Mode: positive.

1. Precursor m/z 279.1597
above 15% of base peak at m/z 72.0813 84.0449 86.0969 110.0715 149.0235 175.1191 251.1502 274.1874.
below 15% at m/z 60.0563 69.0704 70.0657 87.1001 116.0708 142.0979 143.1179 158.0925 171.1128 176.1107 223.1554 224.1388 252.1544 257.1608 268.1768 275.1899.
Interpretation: Low-mass fragments fit 158.0925 C6H12N3O2+, 143.1179 C7H15N2O+, 142.0979 C6H12N3O+, 116.0708 C5H10NO2+, 110.0715 C5H8N3+, 86.0969 C5H12N+, 84.0449 C4H6NO+, 72.0813 C4H10N+, 70.0657 C4H8N+, 69.0704 C5H9+. tR 517 s.

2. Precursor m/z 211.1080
above 15% of base peak at m/z 64.9776 179.0814 [C9H11N2O2+ loss of CH4O] 211.1076 [precursor].
below 15% at m/z 64.9737 151.0865 [C8H11N2O+ loss of C2H4O2] 180.0849 192.9840.
Interpretation: Likely formula C10H14N2O3 ([M+H]+, ion C10H15N2O3+). (p = 0.76). tR 583 s.

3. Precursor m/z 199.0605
above 15% of base peak at m/z 69.0704 [C5H9+ loss of C4H2O5] 95.0494 [C6H7O+ loss of C3H4O4] 111.1171 139.0390 [C7H7O3+ loss of C2H4O2] 167.0338 [C8H7O4+ loss of CH4O].
below 15% at m/z 109.0288 [C6H5O2+ loss of C3H6O3] 140.0426 157.0499 [C7H9O4+ loss of C2H2O] 199.0600 [precursor].
Interpretation: Likely formula C9H10O5 ([M+H]+, ion C9H11O5+). (p = 0.90). tR 446 s.

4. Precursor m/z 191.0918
above 15% of base peak at m/z 87.0444 [C4H7O2+ loss of C4H8O3] 105.0549 [C4H9O3+ loss of C4H6O2] 135.0804.
below 15% at m/z 55.9350 69.0339 [C4H5O+ loss of C4H10O4] 84.9597 90.9478 123.9451 135.0889 146.9613 155.1075 163.0280 163.9756.
Interpretation: Ion formula probably C8H15O5+. This ion alone may not settle the call. (p = 0.86). tR 609 s.

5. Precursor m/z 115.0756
above 15% of base peak at m/z 55.0548 [C4H7+ loss of C2H4O2] 59.0496 [C3H7O+ loss of C3H4O] 64.9182 69.0704 [C5H9+ loss of CH2O2].
below 15% at m/z 64.9147 71.0860 [C5H11+ loss of CO2] 94.0133.
Interpretation: Likely formula C6H10O2 ([M+H]+, ion C6H11O2+). (p = 0.95). tR 343 s.
Structure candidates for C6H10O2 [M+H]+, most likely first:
  CC(=O)C(=O)C(C)C (0.28)
  3-hexenoic acid, CCC=CCC(=O)O (0.08)
  other (0.64)

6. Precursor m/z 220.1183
above 15% of base peak at m/z 57.0706 [C4H9+ loss of C5H9NO5] 65.0950 90.0553 [C3H8NO2+ loss of C6H10O3] 111.0806 [C7H11O+ loss of C2H7NO4] 137.0961 153.0910 165.0909 184.0966 [C9H14NO3+ loss of 2 H2O] 193.1588 202.1078 [C9H16NO4+ loss of H2O] 220.1178 [precursor].
below 15% at m/z 59.0493 [C3H7O+ loss of C6H11NO4] 69.0704 [C5H9+ loss of C4H9NO5] 72.0447 [C3H6NO+ loss of C6H12O4] 89.9878 90.9482 103.0759 [C5H11O2+ loss of C4H7NO3] 107.0853 [C8H11+ loss of CH7NO5] 107.1138 109.1011 [C8H13+ loss of CH5NO5] 116.0343 [C4H6NO3+ loss of C5H12O2] 119.0856 121.0644 [C8H9O+ loss of CH9NO4] 135.1163 142.0862 [C7H12NO2+ loss of C2H6O3] 150.9686 151.1116 161.0957 175.1476 203.1089.
Interpretation: [M+H]+ of C9H17NO5; a weak lead is pantothenic acid, CC(C)(CO)C(O)C(=O)NCCC(=O)O or something close to it. (p = 0.54). tR 428 s.
Structure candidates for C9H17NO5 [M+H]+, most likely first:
  pantothenic acid, CC(C)(CO)C(O)C(=O)NCCC(=O)O (0.43)
  CC(C)(CO)C(O)C(=O)OCCC(N)=O (0.12)
  3-[(2,4-dihydroxy-4-methylpentanoyl)amino]propanoic acid, CC(C)(O)CC(O)C(=O)NCCC(=O)O (0.04)
  other (0.41)

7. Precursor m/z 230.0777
above 15% of base peak at m/z 64.9986 198.0510 [C7H8N3O4+ loss of CH4O] 230.0771 [precursor].
below 15% at m/z 53.9490 57.0705 [C4H9+ loss of C4H3N3O5] 70.0658 [C4H8N+ loss of C4H4N2O5] 84.0444 [C4H6NO+ loss of C4H6N2O4] 86.0965 [C5H12N+ loss of C3N2O5] 100.0508 [C3H6N3O+ loss of C5H6O4] 115.0505 [C4H7N2O2+ loss of C4H5NO3] 132.0766 [C4H10N3O2+ loss of C4H2O3] 144.8829 152.0456 [C6H6N3O2+ loss of C2H6O3] 184.0715 [C7H10N3O3+ loss of CH2O2].
Interpretation: Ion formula probably C8H12N3O5+. (p = 0.60). tR 541 s.

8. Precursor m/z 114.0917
above 15% of base peak at m/z 55.0549 [C4H7+ loss of C2H5NO] 114.0916 [precursor].
below 15% at m/z 57.0339 [C3H5O+ loss of C3H7N] 59.0498 [C3H7O+ loss of C3H5N] 67.0547 [C5H7+ loss of CH5NO] 69.0704 [C5H9+ loss of CH3NO] 72.9378 73.0643 [C4H9O+ loss of C2H3N] 74.1022 79.0547 [C6H7+ loss of H2O + NH3] 90.0282 90.9483 96.0809 [C6H10N+ loss of H2O] 108.9589.
Interpretation: Likely formula C6H11NO ([M+H]+, ion C6H12NO+). (p = 0.82). tR 528 s.
Structure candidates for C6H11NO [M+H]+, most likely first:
  Caprolactam, OC1=NCCCCC1 (0.09)
  Cyclohexanone oxime, ON=C1CCCCC1 (0.04)
  other (0.87)

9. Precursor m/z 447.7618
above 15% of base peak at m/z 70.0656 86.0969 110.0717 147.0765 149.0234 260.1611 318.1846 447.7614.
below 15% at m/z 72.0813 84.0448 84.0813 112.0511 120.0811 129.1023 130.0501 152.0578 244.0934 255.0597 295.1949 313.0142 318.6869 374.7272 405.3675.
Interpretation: Low-mass fragments fit 147.0765 C5H11N2O3+, 130.0501 C5H8NO3+, 129.1023 C6H13N2O+, 120.0811 C8H10N+, 112.0511 C4H6N3O+, 110.0717 C5H8N3+, 86.0969 C5H12N+, 84.0813 C5H10N+, 84.0448 C4H6NO+, 72.0813 C4H10N+, 70.0656 C4H8N+. tR 499 s.

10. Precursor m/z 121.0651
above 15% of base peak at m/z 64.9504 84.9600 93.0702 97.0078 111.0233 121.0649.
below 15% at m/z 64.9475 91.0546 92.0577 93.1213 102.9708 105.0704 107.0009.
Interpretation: Ion formula probably C8H9O+. This spectrum alone may not be enough to confirm it. Much of the strong signal is not assigned to this ion. tR 414 s.

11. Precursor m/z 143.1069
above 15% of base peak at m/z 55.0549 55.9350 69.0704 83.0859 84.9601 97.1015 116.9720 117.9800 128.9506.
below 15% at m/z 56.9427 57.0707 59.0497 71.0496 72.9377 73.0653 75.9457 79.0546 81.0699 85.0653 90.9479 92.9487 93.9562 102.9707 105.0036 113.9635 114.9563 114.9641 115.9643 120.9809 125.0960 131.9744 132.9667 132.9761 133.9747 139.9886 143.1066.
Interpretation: Likely formula C8H14O2 ([M+H]+, ion C8H15O2+). Much of the strong signal is not assigned to this ion. tR 400 s.

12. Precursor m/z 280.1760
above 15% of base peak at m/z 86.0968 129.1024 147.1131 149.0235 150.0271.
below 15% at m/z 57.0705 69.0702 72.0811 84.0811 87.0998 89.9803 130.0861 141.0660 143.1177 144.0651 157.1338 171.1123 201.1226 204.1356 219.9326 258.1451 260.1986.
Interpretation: Low-mass fragments fit 147.1131 C6H15N2O2+, 141.0660 C6H9N2O2+, 129.1024 C6H13N2O+, 86.0968 C5H12N+, 84.0811 C5H10N+, 72.0811 C4H10N+, 69.0702 C5H9+, 57.0705 C4H9+. tR 450 s.

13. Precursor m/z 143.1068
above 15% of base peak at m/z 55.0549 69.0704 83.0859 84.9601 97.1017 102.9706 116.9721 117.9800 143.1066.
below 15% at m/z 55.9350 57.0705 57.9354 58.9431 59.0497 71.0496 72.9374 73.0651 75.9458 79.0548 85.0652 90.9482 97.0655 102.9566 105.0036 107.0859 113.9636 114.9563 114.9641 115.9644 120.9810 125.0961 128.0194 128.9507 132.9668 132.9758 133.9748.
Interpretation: Likely formula C8H14O2 ([M+H]+, ion C8H15O2+). Much of the strong signal is not assigned to this ion. tR 597 s.

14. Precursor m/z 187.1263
above 15% of base peak at m/z 88.0220 [C3H6NS+ loss of C6H13N] 116.9521 119.9751 187.1264 [precursor].
below 15% at m/z 55.9347 66.9654 83.0858 [C6H11+ loss of C3H8N2S] 90.9479 113.8631 117.9595 118.9680 134.9619 135.9701 163.9643 181.9506.
Interpretation: Ion formula probably C9H19N2S+. (p = 0.66). tR 364 s.
Structure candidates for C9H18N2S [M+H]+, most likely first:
  3-cyclohexyl-1,1-dimethylthiourea, CN(C)C(=S)NC1CCCCC1 (0.33)
  other (0.67)

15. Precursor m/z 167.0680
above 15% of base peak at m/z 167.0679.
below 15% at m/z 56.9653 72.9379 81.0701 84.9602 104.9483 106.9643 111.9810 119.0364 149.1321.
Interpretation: Ion formula C7H12NaO3+; adduct and structure open. This ion alone may not settle the call. tR 567 s.

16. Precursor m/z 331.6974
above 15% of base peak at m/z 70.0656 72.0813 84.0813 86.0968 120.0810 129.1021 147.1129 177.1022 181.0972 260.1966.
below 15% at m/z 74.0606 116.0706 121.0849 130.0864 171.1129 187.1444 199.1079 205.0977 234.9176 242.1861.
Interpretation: Low-mass fragments fit 130.0864 C6H12NO2+, 120.0810 C8H10N+, 116.0706 C5H10NO2+, 86.0968 C5H12N+, 84.0813 C5H10N+, 74.0606 C3H8NO+, 72.0813 C4H10N+, 70.0656 C4H8N+. tR 611 s.

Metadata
Organism or sample type: Pavona decussata
Instrument: ThermoTM Q-ExactiveTM mass spectrometer
Preparation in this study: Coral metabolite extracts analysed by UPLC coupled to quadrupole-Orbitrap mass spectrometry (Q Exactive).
Run details: material: coral
Study: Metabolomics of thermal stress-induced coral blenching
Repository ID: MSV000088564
